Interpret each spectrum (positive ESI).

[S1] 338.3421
338.3419 (100%) = precursor
321.3156 (38%) = C22H41O+ (NH3 lost)
303.3048 (32%) = C22H39+ (H2O + NH3 lost)
149.1326 (18%) = C11H17+ (C11H27NO lost)
135.1170 (27%) = C10H15+
121.1016 (21%) = C9H13+
114.0917 (14%) = C6H12NO+
111.1172 (25%) = C8H15+
109.1015 (21%) = C8H13+
97.1017 (48%) = C7H13+
95.0861 (33%) = C7H11+
93.0705 (14%) = C7H9+
83.0862 (45%) = C6H11+
81.0705 (29%) = C6H9+
Call: Likely formula C22H43NO ([M+H]+, ion C22H44NO+). Likely class: Fatty Acyls. Confidence 0.98. tR 8.0 min.

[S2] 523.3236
523.3220 (100%) = precursor
463.3042 (40%) = C25H44NaO6+ (C2H4O2 lost)
403.2806 (7%) = C23H40NaO4+ (C4H8O4 lost)
365.2656 (10%) = C20H38NaO4+ (C7H10O4 lost)
307.9443 (8%)
307.9152 (7%)
307.8844 (5%)
166.1775 (4%)
76.9799 (6%)
75.0435 (4%) = C3H7O2+
Call: Ion formula probably C27H48NaO8+. Confidence 0.59. tR 7.5 min.
Ranked candidates for C27H48O8 [M+Na]+: 2,3-diacetyloxypropyl 12-acetyloxyoctadecanoate, CCCCCCC(CCCCCCCCCCC(=O)OCC(COC(C)=O)OC(C)=O)OC(C)=O, p=39% | not listed, p=61%

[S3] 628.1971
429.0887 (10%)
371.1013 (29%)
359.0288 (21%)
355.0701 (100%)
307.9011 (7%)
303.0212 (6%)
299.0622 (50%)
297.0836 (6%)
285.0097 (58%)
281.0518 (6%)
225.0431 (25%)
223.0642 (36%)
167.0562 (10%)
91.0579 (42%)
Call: Likely siloxane background ion. Confidence 0.95. tR 7.4 min.

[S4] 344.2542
231.1705 (9%) = C11H23N2O3+ (C6H11NO lost)
227.1756 (15%) = C12H23N2O2+ (C5H11NO2 lost)
213.1603 (10%) = C11H21N2O2+ (C6H13NO2 lost)
199.1807 (48%) = C11H23N2O+ (C6H11NO3 lost)
185.1650 (19%) = C10H21N2O+ (C7H13NO3 lost)
86.0970 (100%) = C5H12N+
Call: [M+H]+ of C17H33N3O4; a weak lead is Val-Leu-Ile, CCC(C)C(NC(=O)C(CC(C)C)NC(=O)C(N)C(C)C)C(=O)O or something close to it. Likely class: Polypeptides. Confidence 0.51. tR 7.8 min.

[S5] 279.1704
279.1706 (12%) = precursor
238.0682 (1%)
233.1650 (4%)
233.0673 (3%)
215.1397 (2%)
180.0404 (2%)
166.0865 (12%) = C9H12NO2+ (C6H11NO lost)
166.0476 (1%)
149.0233 (3%)
132.1023 (2%)
120.0811 (100%) = C8H10N+ (C7H13NO3 lost)
103.0546 (2%)
86.0971 (92%) = C5H12N+ (C10H11NO3 lost)
Call: Likely H-Leu-Phe-OH, CC(C)CC(N)C(=O)NC(Cc1ccccc1)C(=O)O or a close isomer (C15H22N2O3, [M+H]+). Likely class: Carboxylic acids and derivatives. Confidence 0.75. tR 8.0 min.
Ranked candidates for C15H22N2O3 [M+H]+: H-Leu-Phe-OH, CC(C)CC(N)C(=O)NC(Cc1ccccc1)C(=O)O, p=31% | H-Ile-Phe, CCC(C)C(N)C(=O)NC(Cc1ccccc1)C(=O)O, p=6% | not listed, p=63%

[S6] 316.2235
307.8592 (3%)
307.8299 (3%)
307.7971 (2%)
289.0676 (1%)
275.1348 (10%)
270.0332 (2%)
217.1548 (14%) = C10H21N2O3+ (C5H9NO lost)
199.1443 (56%) = C10H19N2O2+ (C5H11NO2 lost)
174.0467 (2%)
171.1493 (100%) = C9H19N2O+ (C6H11NO3 lost)
157.1335 (4%)
118.0863 (3%)
116.0710 (2%)
86.0970 (6%) = C5H12N+
Call: [M+H]+ of C15H29N3O4; a weak lead is CC(C)C(N)C(=O)NC(C(=O)NC(C(=O)O)C(C)C)C(C)C or something close to it. Confidence 0.51. tR 8.1 min.
Ranked candidates for C15H29N3O4 [M+H]+: CC(C)C(N)C(=O)NC(C(=O)NC(C(=O)O)C(C)C)C(C)C, p=42% | not listed, p=58%

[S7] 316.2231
316.2252 (1%) = precursor
307.8943 (2%)
275.1349 (9%)
217.1549 (14%) = C10H21N2O3+ (C5H9NO lost)
199.1443 (46%) = C10H19N2O2+ (C5H11NO2 lost)
171.1493 (100%) = C9H19N2O+ (C6H11NO3 lost)
157.1339 (2%)
118.0866 (3%)
116.0710 (1%)
86.0972 (4%) = C5H12N+
Call: [M+H]+ of C15H29N3O4; a weak lead is CC(C)C(N)C(=O)NC(C(=O)NC(C(=O)O)C(C)C)C(C)C or something close to it. Confidence 0.51. tR 7.4 min.
Ranked candidates for C15H29N3O4 [M+H]+: CC(C)C(N)C(=O)NC(C(=O)NC(C(=O)O)C(C)C)C(C)C, p=42% | not listed, p=58%

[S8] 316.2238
312.2825 (1%)
307.9669 (1%)
307.9364 (2%)
307.9074 (2%)
275.1342 (12%)
217.1547 (13%) = C10H21N2O3+ (C5H9NO lost)
216.0571 (1%)
199.1442 (51%) = C10H19N2O2+ (C5H11NO2 lost)
171.1493 (100%) = C9H19N2O+ (C6H11NO3 lost)
157.1329 (1%)
118.0864 (5%) = C5H12NO2+ (C10H18N2O2 lost)
116.0713 (1%)
86.0969 (5%) = C5H12N+
76.9817 (1%)
Call: [M+H]+ of C15H29N3O4; a weak lead is CC(C)C(N)C(=O)NC(C(=O)NC(C(=O)O)C(C)C)C(C)C or something close to it. Confidence 0.51. tR 7.8 min.
Ranked candidates for C15H29N3O4 [M+H]+: CC(C)C(N)C(=O)NC(C(=O)NC(C(=O)O)C(C)C)C(C)C, p=42% | not listed, p=58%

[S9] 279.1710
279.1701 (10%) = precursor
238.0679 (1%)
233.1648 (4%)
233.0669 (1%)
166.0864 (14%) = C9H12NO2+ (C6H11NO lost)
166.0476 (3%)
149.0235 (20%) = C8H5O3+ (C7H18N2 lost)
132.1022 (3%)
120.0811 (100%) = C8H10N+ (C7H13NO3 lost)
103.0547 (2%)
86.0970 (94%) = C5H12N+ (C10H11NO3 lost)
Call: Likely H-Leu-Phe-OH, CC(C)CC(N)C(=O)NC(Cc1ccccc1)C(=O)O or a close isomer (C15H22N2O3, [M+H]+). Likely class: Carboxylic acids and derivatives. Confidence 0.74. tR 7.7 min.
Ranked candidates for C15H22N2O3 [M+H]+: H-Leu-Phe-OH, CC(C)CC(N)C(=O)NC(Cc1ccccc1)C(=O)O, p=31% | H-Ile-Phe, CCC(C)C(N)C(=O)NC(Cc1ccccc1)C(=O)O, p=6% | not listed, p=63%

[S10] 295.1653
295.1647 (17%) = precursor
249.1590 (2%)
231.1134 (3%)
226.9518 (4%)
182.0813 (10%) = C9H12NO3+ (C6H11NO lost)
165.0548 (3%)
158.9642 (15%)
136.0759 (100%) = C8H10NO+ (C7H13NO3 lost)
132.1021 (3%)
121.0649 (3%)
119.0496 (7%) = C8H7O+ (C7H16N2O3 lost)
91.0549 (6%) = C7H7+
90.9773 (35%)
86.0970 (55%) = C5H12N+
Call: Likely Ile-Tyr, CCC(C)C(N)C(=O)NC(Cc1ccc(O)cc1)C(=O)O or a close isomer (C15H22N2O4, [M+H]+). Likely class: Carboxylic acids and derivatives. Confidence 0.73. tR 7.4 min.
Ranked candidates for C15H22N2O4 [M+H]+: H-Leu-Tyr-OH, CC(C)CC(N)C(=O)NC(Cc1ccc(O)cc1)C(=O)O, p=30% | Ile-Tyr, CCC(C)C(N)C(=O)NC(Cc1ccc(O)cc1)C(=O)O, p=6% | H-Tyr-Leu-OH, CC(C)CC(NC(=O)C(N)Cc1ccc(O)cc1)C(=O)O, p=6% | not listed, p=58%

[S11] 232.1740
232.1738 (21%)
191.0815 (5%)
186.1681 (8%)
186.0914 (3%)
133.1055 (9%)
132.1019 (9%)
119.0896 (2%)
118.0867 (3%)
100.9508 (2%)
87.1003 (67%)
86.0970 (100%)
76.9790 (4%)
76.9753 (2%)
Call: Fragments with one fitting formula: 86.0970 C5H12N+. tR 7.5 min.

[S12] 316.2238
316.2246 (1%) = precursor
307.9487 (2%)
307.9195 (3%)
275.1344 (10%)
217.1550 (11%) = C10H21N2O3+ (C5H9NO lost)
216.0582 (2%)
199.1442 (51%) = C10H19N2O2+ (C5H11NO2 lost)
195.0276 (1%)
171.1493 (100%) = C9H19N2O+ (C6H11NO3 lost)
157.1338 (3%)
132.1019 (2%)
118.0869 (3%)
86.0969 (5%) = C5H12N+
76.9812 (2%)
Call: [M+H]+ of C15H29N3O4; a weak lead is CC(C)C(N)C(=O)NC(C(=O)NC(C(=O)O)C(C)C)C(C)C or something close to it. Confidence 0.51. tR 8.1 min.
Ranked candidates for C15H29N3O4 [M+H]+: CC(C)C(N)C(=O)NC(C(=O)NC(C(=O)O)C(C)C)C(C)C, p=42% | not listed, p=58%

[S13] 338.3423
338.3415 (100%) = precursor
321.3151 (31%) = C22H41O+ (NH3 lost)
303.3055 (28%) = C22H39+ (H2O + NH3 lost)
256.2635 (24%) = C16H34NO+ (C6H10 lost)
149.1324 (17%) = C11H17+ (C11H27NO lost)
135.1171 (21%) = C10H15+
121.1015 (19%) = C9H13+
111.1170 (26%) = C8H15+
109.1016 (21%) = C8H13+
97.1017 (48%) = C7H13+
97.0650 (18%) = C6H9O+
95.0859 (28%) = C7H11+
83.0862 (40%) = C6H11+
81.0705 (25%) = C6H9+
Call: Likely formula C22H43NO ([M+H]+, ion C22H44NO+). Likely class: Fatty Acyls. Confidence 0.94. tR 8.1 min.

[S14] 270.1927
270.1926 (100%) = precursor
253.1662 (15%) = C12H21N4O2+ (NH3 lost)
252.1451 (4%)
229.1549 (85%)
229.1203 (3%)
211.1443 (81%) = C11H19N2O2+ (CH5N3 lost)
210.1604 (3%)
193.0977 (4%)
183.1493 (23%) = C10H19N2O+ (C2H5N3O lost)
183.1133 (3%)
166.1232 (3%)
138.0664 (2%)
98.0604 (5%) = C5H8NO+ (C7H16N4O lost)
86.0971 (4%) = C5H12N+ (C7H12N4O2 lost)
Call: Ion formula probably C12H24N5O2+. Confidence 0.61. tR 7.4 min.
Ranked candidates for C12H23N5O2 [M+H]+: cyclo(L-Leu-Arg), CC(C)CC1NC(=O)C(CCCNC(=N)N)NC1=O, p=27% | CCC(C)C1NC(=O)C(CCCNC(=N)N)NC1=O (in silico), p=3% | not listed, p=70%

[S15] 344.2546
276.1370 (1%)
271.0614 (1%)
231.1703 (8%) = C11H23N2O3+ (C6H11NO lost)
227.1754 (17%) = C12H23N2O2+ (C5H11NO2 lost)
223.1737 (1%)
213.1598 (9%) = C11H21N2O2+ (C6H13NO2 lost)
199.1807 (44%) = C11H23N2O+ (C6H11NO3 lost)
185.1652 (21%) = C10H21N2O+ (C7H13NO3 lost)
130.0877 (1%)
86.0970 (100%) = C5H12N+
Call: [M+H]+ of C17H33N3O4; a weak lead is Val-Leu-Ile, CCC(C)C(NC(=O)C(CC(C)C)NC(=O)C(N)C(C)C)C(=O)O or something close to it. Likely class: Polypeptides. Confidence 0.51. tR 8.1 min.

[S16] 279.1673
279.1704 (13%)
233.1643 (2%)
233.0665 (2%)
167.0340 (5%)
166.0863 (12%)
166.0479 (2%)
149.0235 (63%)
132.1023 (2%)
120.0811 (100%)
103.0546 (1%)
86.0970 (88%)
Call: Fragments with one fitting formula: 86.0970 C5H12N+. tR 7.7 min.

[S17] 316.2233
316.2257 (2%) = precursor
307.9373 (1%)
307.9086 (2%)
275.1359 (10%)
217.1548 (16%) = C10H21N2O3+ (C5H9NO lost)
203.1132 (2%)
199.1442 (52%) = C10H19N2O2+ (C5H11NO2 lost)
171.1493 (100%) = C9H19N2O+ (C6H11NO3 lost)
157.1333 (3%)
118.0865 (3%)
116.0708 (2%)
86.0971 (5%) = C5H12N+
76.9784 (1%)
76.9744 (1%)
Call: [M+H]+ of C15H29N3O4; a weak lead is CC(C)C(N)C(=O)NC(C(=O)NC(C(=O)O)C(C)C)C(C)C or something close to it. Confidence 0.51. tR 7.6 min.
Ranked candidates for C15H29N3O4 [M+H]+: CC(C)C(N)C(=O)NC(C(=O)NC(C(=O)O)C(C)C)C(C)C, p=42% | not listed, p=58%

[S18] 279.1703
279.1696 (11%) = precursor
238.0690 (2%)
233.1652 (3%)
233.0656 (1%)
166.0865 (11%) = C9H12NO2+ (C6H11NO lost)
166.0477 (2%)
149.0230 (2%)
132.1021 (3%)
120.0811 (100%) = C8H10N+ (C7H13NO3 lost)
103.0546 (2%)
86.0971 (92%) = C5H12N+ (C10H11NO3 lost)
Call: Likely H-Leu-Phe-OH, CC(C)CC(N)C(=O)NC(Cc1ccccc1)C(=O)O or a close isomer (C15H22N2O3, [M+H]+). Likely class: Carboxylic acids and derivatives. Confidence 0.75. tR 7.6 min.
Ranked candidates for C15H22N2O3 [M+H]+: H-Leu-Phe-OH, CC(C)CC(N)C(=O)NC(Cc1ccccc1)C(=O)O, p=31% | H-Ile-Phe, CCC(C)C(N)C(=O)NC(Cc1ccccc1)C(=O)O, p=6% | not listed, p=63%

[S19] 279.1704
279.1697 (11%) = precursor
238.0690 (2%)
233.1653 (2%)
233.0670 (2%)
215.1387 (1%)
166.0865 (13%) = C9H12NO2+ (C6H11NO lost)
166.0477 (2%)
164.0457 (1%)
149.0233 (3%)
132.1019 (2%)
120.0811 (100%) = C8H10N+ (C7H13NO3 lost)
103.0549 (1%)
86.0970 (88%) = C5H12N+ (C10H11NO3 lost)
Call: Likely H-Leu-Phe-OH, CC(C)CC(N)C(=O)NC(Cc1ccccc1)C(=O)O or a close isomer (C15H22N2O3, [M+H]+). Likely class: Carboxylic acids and derivatives. Confidence 0.75. tR 7.9 min.
Ranked candidates for C15H22N2O3 [M+H]+: H-Leu-Phe-OH, CC(C)CC(N)C(=O)NC(Cc1ccccc1)C(=O)O, p=31% | H-Ile-Phe, CCC(C)C(N)C(=O)NC(Cc1ccccc1)C(=O)O, p=6% | not listed, p=63%

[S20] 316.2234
307.9572 (2%)
307.9272 (3%)
307.8974 (2%)
275.1342 (9%)
217.1552 (13%) = C10H21N2O3+ (C5H9NO lost)
216.0588 (2%)
199.1443 (50%) = C10H19N2O2+ (C5H11NO2 lost)
171.1493 (100%) = C9H19N2O+ (C6H11NO3 lost)
157.1335 (2%)
118.0865 (4%)
116.0710 (1%)
86.0969 (5%) = C5H12N+
80.9482 (1%)
76.9795 (2%)
Call: [M+H]+ of C15H29N3O4; a weak lead is CC(C)C(N)C(=O)NC(C(=O)NC(C(=O)O)C(C)C)C(C)C or something close to it. Confidence 0.51. tR 7.9 min.
Ranked candidates for C15H29N3O4 [M+H]+: CC(C)C(N)C(=O)NC(C(=O)NC(C(=O)O)C(C)C)C(C)C, p=42% | not listed, p=58%

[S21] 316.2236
316.2275 (2%)
275.1357 (9%)
270.9676 (1%)
217.1546 (13%) = C10H21N2O3+ (C5H9NO lost)
217.0151 (1%)
216.0587 (1%)
199.1442 (44%) = C10H19N2O2+ (C5H11NO2 lost)
171.1493 (100%) = C9H19N2O+ (C6H11NO3 lost)
157.1339 (3%)
118.0866 (2%)
86.0970 (4%) = C5H12N+
Call: [M+H]+ of C15H29N3O4; a weak lead is CC(C)C(N)C(=O)NC(C(=O)NC(C(=O)O)C(C)C)C(C)C or something close to it. Confidence 0.51. tR 7.7 min.
Ranked candidates for C15H29N3O4 [M+H]+: CC(C)C(N)C(=O)NC(C(=O)NC(C(=O)O)C(C)C)C(C)C, p=42% | not listed, p=58%

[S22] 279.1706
279.1700 (11%) = precursor
238.0678 (1%)
233.1647 (3%)
233.0673 (2%)
166.0863 (11%) = C9H12NO2+ (C6H11NO lost)
166.0477 (2%)
149.0234 (3%)
132.1020 (3%)
120.0811 (100%) = C8H10N+ (C7H13NO3 lost)
103.0547 (2%)
86.0970 (97%) = C5H12N+ (C10H11NO3 lost)
Call: Likely H-Leu-Phe-OH, CC(C)CC(N)C(=O)NC(Cc1ccccc1)C(=O)O or a close isomer (C15H22N2O3, [M+H]+). Likely class: Carboxylic acids and derivatives. Confidence 0.75. tR 7.8 min.
Ranked candidates for C15H22N2O3 [M+H]+: H-Leu-Phe-OH, CC(C)CC(N)C(=O)NC(Cc1ccccc1)C(=O)O, p=31% | H-Ile-Phe, CCC(C)C(N)C(=O)NC(Cc1ccccc1)C(=O)O, p=6% | not listed, p=63%

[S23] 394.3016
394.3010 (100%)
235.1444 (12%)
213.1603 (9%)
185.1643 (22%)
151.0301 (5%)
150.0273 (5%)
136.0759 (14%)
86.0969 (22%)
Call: Fragments with one fitting formula: 136.0759 C8H10NO+, 86.0969 C5H12N+. tR 7.7 min.

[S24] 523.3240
523.3242 (100%) = precursor
515.1654 (1%)
464.0030 (1%)
463.3033 (38%) = C25H44NaO6+ (C2H4O2 lost)
403.2809 (7%) = C23H40NaO4+ (C4H8O4 lost)
381.2964 (6%) = C21H42NaO4+ (C6H6O4 lost)
365.2679 (11%)
356.2518 (1%)
305.2472 (1%)
181.0481 (2%) = C7H10NaO4+
159.0656 (2%) = C7H11O4+
117.0547 (1%)
109.1022 (1%)
83.0863 (1%)
Call: Likely formula C27H48O8 ([M+Na]+, ion C27H48NaO8+). Confidence 1.00. tR 7.4 min.
Ranked candidates for C27H48O8 [M+Na]+: 2,3-diacetyloxypropyl 12-acetyloxyoctadecanoate, CCCCCCC(CCCCCCCCCCC(=O)OCC(COC(C)=O)OC(C)=O)OC(C)=O, p=30% | 1,3-diacetyloxypropan-2-yl 12-acetyloxyoctadecanoate, CCCCCCC(CCCCCCCCCCC(=O)OC(COC(C)=O)COC(C)=O)OC(C)=O, p=13% | CCCCCCCC(CCCCCCCCCC(=O)OCC(COC(C)=O)OC(C)=O)OC(C)=O, p=10% | 2,3-diacetyloxypropyl 10-acetyloxyoctadecanoate, CCCCCCCCC(CCCCCCCCC(=O)OCC(COC(C)=O)OC(C)=O)OC(C)=O, p=5% | 2,3-diacetyloxypropyl 3-acetyloxyoctadecanoate, CCCCCCCCCCCCCCCC(CC(=O)OCC(COC(C)=O)OC(C)=O)OC(C)=O, p=4% | not listed, p=38%

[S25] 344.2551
344.2506 (1%) = precursor
231.1704 (9%) = C11H23N2O3+ (C6H11NO lost)
227.1755 (17%) = C12H23N2O2+ (C5H11NO2 lost)
213.1600 (8%) = C11H21N2O2+ (C6H13NO2 lost)
199.1807 (45%) = C11H23N2O+ (C6H11NO3 lost)
185.1651 (20%) = C10H21N2O+ (C7H13NO3 lost)
86.0970 (100%) = C5H12N+
Call: [M+H]+ of C17H33N3O4; a weak lead is Val-Leu-Ile, CCC(C)C(NC(=O)C(CC(C)C)NC(=O)C(N)C(C)C)C(=O)O or something close to it. Likely class: Polypeptides. Confidence 0.51. tR 7.4 min.

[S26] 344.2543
231.1705 (7%) = C11H23N2O3+ (C6H11NO lost)
227.1754 (19%) = C12H23N2O2+ (C5H11NO2 lost)
213.1602 (9%) = C11H21N2O2+ (C6H13NO2 lost)
199.1806 (44%) = C11H23N2O+ (C6H11NO3 lost)
185.1652 (22%) = C10H21N2O+ (C7H13NO3 lost)
183.1496 (1%)
132.1015 (1%)
86.0970 (100%) = C5H12N+
Call: [M+H]+ of C17H33N3O4; a weak lead is Val-Leu-Ile, CCC(C)C(NC(=O)C(CC(C)C)NC(=O)C(N)C(C)C)C(=O)O or something close to it. Likely class: Polypeptides. Confidence 0.51. tR 7.5 min.

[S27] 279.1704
279.1704 (12%) = precursor
238.0688 (2%)
233.1651 (3%)
233.0673 (4%)
215.1393 (1%)
166.0863 (12%) = C9H12NO2+ (C6H11NO lost)
166.0477 (2%)
149.0234 (3%)
132.1022 (3%)
120.0811 (100%) = C8H10N+ (C7H13NO3 lost)
103.0550 (2%)
86.0971 (97%) = C5H12N+ (C10H11NO3 lost)
Call: Likely H-Leu-Phe-OH, CC(C)CC(N)C(=O)NC(Cc1ccccc1)C(=O)O or a close isomer (C15H22N2O3, [M+H]+). Likely class: Carboxylic acids and derivatives. Confidence 0.75. tR 8.1 min.
Ranked candidates for C15H22N2O3 [M+H]+: H-Leu-Phe-OH, CC(C)CC(N)C(=O)NC(Cc1ccccc1)C(=O)O, p=31% | H-Ile-Phe, CCC(C)C(N)C(=O)NC(Cc1ccccc1)C(=O)O, p=6% | not listed, p=63%

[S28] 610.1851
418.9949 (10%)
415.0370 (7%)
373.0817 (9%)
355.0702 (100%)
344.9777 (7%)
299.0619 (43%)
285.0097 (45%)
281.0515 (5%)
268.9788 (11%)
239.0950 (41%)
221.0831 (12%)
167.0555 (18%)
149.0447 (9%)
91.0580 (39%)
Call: Likely siloxane background ion. Confidence 0.95. tR 8.0 min.

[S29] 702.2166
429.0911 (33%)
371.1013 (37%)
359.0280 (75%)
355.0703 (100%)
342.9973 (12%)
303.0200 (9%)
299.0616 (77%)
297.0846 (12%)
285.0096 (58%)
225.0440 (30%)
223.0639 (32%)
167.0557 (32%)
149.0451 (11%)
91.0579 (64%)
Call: Likely siloxane background ion. Confidence 0.95. tR 7.9 min.

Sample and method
Mass spectrometer: Q Exactive
Preparation in this study: Culture extracts, PPL solid-phase extraction, with or without acidification to pH 2; Q Exactive DDA-MS/MS, native ESI with or without post-column iron addition.
Extract: PPL SPE, acidified to pH 2
Run type: medium control
Medium: iron-supplemented medium
Project: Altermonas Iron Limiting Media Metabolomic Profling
